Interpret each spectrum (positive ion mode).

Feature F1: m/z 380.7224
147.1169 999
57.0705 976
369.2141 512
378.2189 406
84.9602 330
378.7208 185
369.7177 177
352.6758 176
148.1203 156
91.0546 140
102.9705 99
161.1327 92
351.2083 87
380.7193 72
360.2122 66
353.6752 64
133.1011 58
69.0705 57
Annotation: Fragments with one fitting formula: 161.1327 C12H17+, 147.1169 C11H15+, 133.1011 C10H13+, 91.0546 C7H7+, 69.0705 C5H9+, 57.0705 C4H9+. No confident formula. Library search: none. tR 1496 s.

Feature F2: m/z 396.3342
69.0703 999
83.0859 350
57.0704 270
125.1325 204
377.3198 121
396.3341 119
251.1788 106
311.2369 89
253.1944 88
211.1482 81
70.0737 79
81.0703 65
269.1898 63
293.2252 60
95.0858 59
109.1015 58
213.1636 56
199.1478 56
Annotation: Fragments with one fitting formula: 125.1325 C9H17+, 109.1015 C8H13+, 95.0858 C7H11+, 83.0859 C6H11+, 81.0703 C6H9+, 69.0703 C5H9+, 57.0704 C4H9+. No confident formula. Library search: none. tR 1501 s.

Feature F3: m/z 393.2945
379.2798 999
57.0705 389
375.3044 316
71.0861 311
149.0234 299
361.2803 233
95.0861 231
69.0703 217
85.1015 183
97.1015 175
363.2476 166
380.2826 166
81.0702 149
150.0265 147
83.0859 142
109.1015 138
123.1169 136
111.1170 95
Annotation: Fragments with one fitting formula: 123.1169 C9H15+, 111.1170 C8H15+, 109.1015 C8H13+, 97.1015 C7H13+, 95.0861 C7H11+, 85.1015 C6H13+, 83.0859 C6H11+, 81.0702 C6H9+, 71.0861 C5H11+, 69.0703 C5H9+, 57.0705 C4H9+. No confident formula. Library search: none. tR 1545 s.

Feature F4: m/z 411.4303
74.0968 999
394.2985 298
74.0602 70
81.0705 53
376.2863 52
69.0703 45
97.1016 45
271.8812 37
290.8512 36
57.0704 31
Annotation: Ion formula probably C26H55N2O+. tR 1551 s.
Peak formulas, by exact mass: 69.0703 C5H9+; 74.0602 C3H8NO+; 74.0968 C4H12N+; 81.0705 C6H9+; 97.1016 C7H13+

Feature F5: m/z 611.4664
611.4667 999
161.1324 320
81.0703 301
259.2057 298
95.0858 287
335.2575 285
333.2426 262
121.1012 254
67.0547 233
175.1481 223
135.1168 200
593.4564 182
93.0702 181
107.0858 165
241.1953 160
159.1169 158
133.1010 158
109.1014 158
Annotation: Ion C39H63O5+, likely [M+H]+ of C39H62O5; structure open. tR 1621 s.
Peak formulas, by exact mass: 67.0547 C5H7+; 81.0703 C6H9+; 93.0702 C7H9+; 95.0858 C7H11+; 107.0858 C8H11+; 109.1014 C8H13+; 121.1012 C9H13+; 133.1010 C10H13+; 135.1168 C10H15+; 159.1169 C12H15+; 161.1324 C12H17+; 175.1481 C13H19+; 241.1953 C18H25+; 259.2057 C18H27O+; 333.2426 C21H33O3+; 335.2575 C21H35O3+; 593.4564 C39H61O4+ loss of H2O; 611.4667 precursor

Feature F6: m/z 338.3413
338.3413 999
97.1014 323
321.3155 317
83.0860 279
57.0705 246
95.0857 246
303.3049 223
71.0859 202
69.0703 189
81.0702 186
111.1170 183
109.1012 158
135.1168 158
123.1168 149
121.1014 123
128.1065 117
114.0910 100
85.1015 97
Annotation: Ion C22H44NO+, likely [M+H]+ of C22H43NO; structure open. Likely class: Fatty Acyls. tR 1627 s.
Peak formulas, by exact mass: 57.0705 C4H9+; 69.0703 C5H9+; 71.0859 C5H11+; 81.0702 C6H9+; 83.0860 C6H11+; 85.1015 C6H13+; 95.0857 C7H11+; 97.1014 C7H13+; 109.1012 C8H13+; 111.1170 C8H15+; 114.0910 C6H12NO+; 121.1014 C9H13+; 123.1168 C9H15+; 128.1065 C7H14NO+; 135.1168 C10H15+; 303.3049 C22H39+ loss of H2O + NH3; 321.3155 C22H41O+ loss of NH3; 338.3413 precursor

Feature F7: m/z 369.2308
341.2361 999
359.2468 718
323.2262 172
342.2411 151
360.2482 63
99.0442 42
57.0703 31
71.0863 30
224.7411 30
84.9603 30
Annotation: Losses from the precursor: CO to 341.2361, CH2O2 to 323.2262. No confident formula. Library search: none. tR 1636 s.

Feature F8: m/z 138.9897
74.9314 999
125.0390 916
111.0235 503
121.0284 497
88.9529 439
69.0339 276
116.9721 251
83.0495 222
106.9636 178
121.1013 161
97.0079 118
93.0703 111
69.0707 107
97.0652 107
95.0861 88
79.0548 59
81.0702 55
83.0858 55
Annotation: Losses from the precursor: CH4O to 106.9636. No confident formula. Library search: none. tR 1636 s.

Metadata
Organism or sample type: Pavona decussata
Mass spectrometer: ThermoTM Q-ExactiveTM mass spectrometer
Preparation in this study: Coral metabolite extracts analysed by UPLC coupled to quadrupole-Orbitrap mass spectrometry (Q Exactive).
Material: coral
Title: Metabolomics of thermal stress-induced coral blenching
